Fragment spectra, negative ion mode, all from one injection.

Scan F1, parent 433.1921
strong (>30%): 96.0095 [C4H2NO2-] 154.0645 [C11H8N-] 179.0485 [C13H7O-] 212.1046 214.0449 [C7H8N3O5-] 295.1365 [C12H23O8-]
medium (5-30%): 78.9588 115.0917 137.0333 140.0150 152.9972 153.0667 [C7H9N2O2-] 202.0718 [C8H12NO5-] 299.0916 299.1013 313.1507 415.1873 433.1898 [C17H29N4O9- (precursor)]
weak (<5%): 89.0246 116.0736 119.0244 196.0591 197.0559 [C8H9N2O4-] 202.0559 [C4H12NO8-] 213.1024 [C13H13N2O-] 251.1557 269.1641 296.1391
Annotation: Ion formula probably C17H29N4O9-. It comes off at 6.5 min.
Ranked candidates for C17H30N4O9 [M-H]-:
  16% CC(=O)NC1C(NC(=O)CC(NC(=O)C(N)C(C)C)C(=O)O)OC(CO)C(O)C1O (in silico)
  84% something else

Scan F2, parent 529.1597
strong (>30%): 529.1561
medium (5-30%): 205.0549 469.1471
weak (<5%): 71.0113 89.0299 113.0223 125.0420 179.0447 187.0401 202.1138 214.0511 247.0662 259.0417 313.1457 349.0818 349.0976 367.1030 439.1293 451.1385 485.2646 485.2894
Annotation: Losses from the precursor: C6H10O5 to 367.1030, C6H12O6 to 349.0976, C12H20O10 to 205.0549. It comes off at 6.5 min.

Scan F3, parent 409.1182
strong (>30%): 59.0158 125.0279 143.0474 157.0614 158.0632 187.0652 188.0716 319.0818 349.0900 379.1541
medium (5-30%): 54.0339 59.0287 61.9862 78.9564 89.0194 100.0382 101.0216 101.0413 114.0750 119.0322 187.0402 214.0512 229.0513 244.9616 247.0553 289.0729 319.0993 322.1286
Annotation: Fragments with one fitting formula: 54.0339 C3H4N-. Candidate ion formulas, none certain: C17H21N4O6S- (80% of fragment height). The spectrum may be mixed. It comes off at 6.5 min.

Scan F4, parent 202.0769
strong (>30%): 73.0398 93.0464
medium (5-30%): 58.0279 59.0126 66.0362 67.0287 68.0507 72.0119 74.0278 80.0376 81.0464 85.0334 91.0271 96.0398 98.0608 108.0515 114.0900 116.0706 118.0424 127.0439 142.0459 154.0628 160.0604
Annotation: Fragments with one fitting formula: 81.0464 C4H5N2-, 73.0398 C2H5N2O-, 68.0507 C4H6N-, 67.0287 C3H3N2-. Candidate ion formulas, none certain: C6H12N5OS- (54% of fragment height). It comes off at 6.5 min.

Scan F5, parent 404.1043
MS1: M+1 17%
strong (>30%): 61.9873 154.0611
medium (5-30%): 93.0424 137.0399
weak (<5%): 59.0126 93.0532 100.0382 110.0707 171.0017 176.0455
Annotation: Unassigned. It comes off at 6.5 min.

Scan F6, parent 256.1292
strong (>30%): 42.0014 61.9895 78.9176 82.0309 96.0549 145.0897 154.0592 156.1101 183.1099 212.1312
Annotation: Ion formula probably C11H18N3O4-. Another ion of the same compound would help confirm this. The spectrum may be mixed. It comes off at 6.5 min.

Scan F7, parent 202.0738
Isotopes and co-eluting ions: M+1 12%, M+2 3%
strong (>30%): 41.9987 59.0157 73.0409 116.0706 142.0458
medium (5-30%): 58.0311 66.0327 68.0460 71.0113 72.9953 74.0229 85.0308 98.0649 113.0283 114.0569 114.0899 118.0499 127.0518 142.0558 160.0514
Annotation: The ion is C8H12NO5-. Another ion of the same compound would help confirm this. Some main peaks are unassigned, so the spectrum may be mixed. It comes off at 6.5 min.

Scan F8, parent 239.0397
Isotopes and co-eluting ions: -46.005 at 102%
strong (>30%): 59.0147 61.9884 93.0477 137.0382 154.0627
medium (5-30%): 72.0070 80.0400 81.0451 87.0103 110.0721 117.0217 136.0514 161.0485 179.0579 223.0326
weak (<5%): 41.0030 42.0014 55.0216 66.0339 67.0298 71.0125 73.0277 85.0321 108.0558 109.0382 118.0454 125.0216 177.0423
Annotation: The ion is C7H11O9-. Another ion of the same compound would help confirm this. Some main peaks are unassigned, so the spectrum may be mixed. It comes off at 6.5 min.

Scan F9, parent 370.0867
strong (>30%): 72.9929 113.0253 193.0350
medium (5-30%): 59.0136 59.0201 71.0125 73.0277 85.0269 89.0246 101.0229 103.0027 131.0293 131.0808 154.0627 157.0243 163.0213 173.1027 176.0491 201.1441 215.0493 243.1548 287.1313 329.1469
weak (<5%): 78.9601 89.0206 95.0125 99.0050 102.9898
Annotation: Fragments with one fitting formula: 131.0808 C5H11N2O2-, 113.0253 C5H5O3-, 103.0027 C3H3O4-, 73.0277 C3H5O2-, 72.9929 C2HO3-, 71.0125 C3H3O2-, 59.0136 C2H3O2-. Commonly read as 113.0253 (hexuronic acid or hexose fragment), though other structures fit. It comes off at 6.5 min.

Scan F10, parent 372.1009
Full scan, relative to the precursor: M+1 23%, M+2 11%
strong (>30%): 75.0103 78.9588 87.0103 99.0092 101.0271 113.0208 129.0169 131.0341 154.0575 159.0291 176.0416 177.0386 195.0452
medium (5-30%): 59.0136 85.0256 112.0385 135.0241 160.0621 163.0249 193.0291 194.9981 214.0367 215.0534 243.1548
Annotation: Fragments with one fitting formula: 99.0092 C4H3O3-, 59.0136 C2H3O2-. It comes off at 6.5 min.

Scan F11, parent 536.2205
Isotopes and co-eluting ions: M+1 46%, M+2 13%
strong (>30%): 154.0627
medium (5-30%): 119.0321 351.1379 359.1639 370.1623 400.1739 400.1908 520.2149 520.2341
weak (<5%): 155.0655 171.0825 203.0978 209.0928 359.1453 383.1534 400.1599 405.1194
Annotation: Candidate ion formulas, none certain: C29H34N3O5S- (88% of fragment height). It comes off at 6.5 min.

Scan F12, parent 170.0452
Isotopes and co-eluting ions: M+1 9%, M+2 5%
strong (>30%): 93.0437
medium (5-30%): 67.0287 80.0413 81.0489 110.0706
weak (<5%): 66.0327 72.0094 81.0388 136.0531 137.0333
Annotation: The ion is C7H8NO4-. Another ion of the same compound would help confirm this. It comes off at 6.5 min.

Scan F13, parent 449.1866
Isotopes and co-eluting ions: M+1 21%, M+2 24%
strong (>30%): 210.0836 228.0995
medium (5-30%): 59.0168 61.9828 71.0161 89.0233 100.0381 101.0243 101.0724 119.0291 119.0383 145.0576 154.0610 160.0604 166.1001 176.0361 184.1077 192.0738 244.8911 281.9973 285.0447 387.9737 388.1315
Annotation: Fragments with one fitting formula: 101.0724 C4H9N2O-, 101.0243 C4H5O3-, 89.0233 C3H5O3-. Candidate ion formulas, none certain: C21H29N4O5S- (83% of fragment height). It comes off at 6.6 min.

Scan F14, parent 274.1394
strong (>30%): 145.0983 [C6H13N2O2-] 158.1303 [C7H16N3O-]
medium (5-30%): 93.0383 94.0453 96.0205 [C3H2N3O-] 98.0260 154.0628 170.1355 176.0473
Annotation: Ion C11H20N3O5-, likely [M-H]- of C11H21N3O5; structure open. This scan alone may not settle the call. It comes off at 6.6 min.

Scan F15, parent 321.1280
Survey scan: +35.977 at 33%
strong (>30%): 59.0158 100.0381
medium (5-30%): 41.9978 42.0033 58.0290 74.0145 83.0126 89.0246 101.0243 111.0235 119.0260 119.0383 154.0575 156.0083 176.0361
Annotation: Fragments with one fitting formula: 101.0243 C4H5O3-, 58.0290 C2H4NO-. It comes off at 6.6 min.

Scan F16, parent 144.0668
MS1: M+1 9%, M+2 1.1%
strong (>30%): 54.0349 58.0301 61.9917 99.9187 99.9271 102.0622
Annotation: The ion is C6H10NO3-. Some main peaks are unassigned, so the spectrum may be mixed. It comes off at 6.6 min.

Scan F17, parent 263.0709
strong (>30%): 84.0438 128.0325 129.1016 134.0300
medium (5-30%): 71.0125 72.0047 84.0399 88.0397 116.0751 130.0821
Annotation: Fragments with one fitting formula: 88.0397 C3H6NO2-, 71.0125 C3H3O2-. It comes off at 6.6 min.

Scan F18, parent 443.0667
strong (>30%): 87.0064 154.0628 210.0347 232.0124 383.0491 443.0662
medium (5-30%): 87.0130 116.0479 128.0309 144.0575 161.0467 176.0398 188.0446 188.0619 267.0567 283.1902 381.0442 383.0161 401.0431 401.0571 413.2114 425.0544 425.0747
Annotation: Losses from the precursor: H2O to 425.0544, C2H2O to 401.0571. It comes off at 6.6 min.

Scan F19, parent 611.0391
strong (>30%): 111.0220 [C2H8O3P-] 154.0627 211.0051 254.9399 287.0004 287.0171 305.0186 323.0369 418.1703 499.0048 581.3196
medium (5-30%): 78.9601 [O3P-] 96.9660 154.0523 188.0542 366.9684 384.9792 401.0317 440.1605 498.9922 513.0545 565.2618 595.2311 595.3613 609.1440
Annotation: Ion formula probably C18H21N4O16P2-. It comes off at 6.6 min.

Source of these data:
Organism: Homo sapiens
MS platform: ABI Sciex 6600 TripleTOF
Genotype: circLARP2 knockout
Strain: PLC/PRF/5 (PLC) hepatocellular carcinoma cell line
Material: Cultured cells
This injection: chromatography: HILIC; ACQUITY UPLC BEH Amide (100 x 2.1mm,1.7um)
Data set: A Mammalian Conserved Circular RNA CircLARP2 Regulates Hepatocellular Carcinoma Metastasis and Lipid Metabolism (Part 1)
